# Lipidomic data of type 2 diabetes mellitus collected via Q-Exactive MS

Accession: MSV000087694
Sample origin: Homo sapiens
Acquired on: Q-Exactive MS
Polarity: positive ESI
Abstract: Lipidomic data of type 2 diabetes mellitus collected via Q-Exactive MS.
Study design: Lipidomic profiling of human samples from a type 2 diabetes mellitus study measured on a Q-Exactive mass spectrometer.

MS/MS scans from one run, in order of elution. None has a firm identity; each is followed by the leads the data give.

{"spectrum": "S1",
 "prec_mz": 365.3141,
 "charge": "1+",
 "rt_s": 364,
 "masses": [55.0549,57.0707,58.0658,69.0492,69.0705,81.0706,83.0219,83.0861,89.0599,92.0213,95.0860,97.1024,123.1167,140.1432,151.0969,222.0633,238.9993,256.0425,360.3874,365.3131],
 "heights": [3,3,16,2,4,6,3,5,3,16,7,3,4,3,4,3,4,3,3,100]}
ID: By mass alone: 151.0969 C6H15O4+, 95.0860 C7H11+, 89.0599 C4H9O2+, 83.0861 C6H11+, 69.0705 C5H9+, 55.0549 C4H7+.

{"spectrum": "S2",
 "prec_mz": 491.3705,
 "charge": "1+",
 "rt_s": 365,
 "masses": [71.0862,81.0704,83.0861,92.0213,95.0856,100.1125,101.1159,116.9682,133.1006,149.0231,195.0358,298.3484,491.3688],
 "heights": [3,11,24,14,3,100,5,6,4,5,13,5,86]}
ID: By mass alone: 100.1125 C6H14N+, 83.0861 C6H11+, 81.0704 C6H9+.

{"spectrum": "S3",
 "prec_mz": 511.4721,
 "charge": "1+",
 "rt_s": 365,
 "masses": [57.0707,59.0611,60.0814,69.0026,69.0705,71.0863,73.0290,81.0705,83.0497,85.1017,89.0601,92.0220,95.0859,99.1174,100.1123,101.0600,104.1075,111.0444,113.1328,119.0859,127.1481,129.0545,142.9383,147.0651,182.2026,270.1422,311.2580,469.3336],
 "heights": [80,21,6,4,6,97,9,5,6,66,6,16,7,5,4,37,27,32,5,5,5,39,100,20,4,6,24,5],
 "ion": ["C4H9+","","","","C5H9+","C5H11+","C3H5O2+","C6H9+","C5H7O+","C6H13+","","","C7H11+","C7H15+","","C5H9O2+","","C6H7O2+","C8H17+","C9H11+","C9H19+","C6H9O3+","","C6H11O4+","","","C19H35O3+",""]}
ID: Composition C32H63O4+; not identified further. Likely class: Fatty Acyls. (p = 0.99)
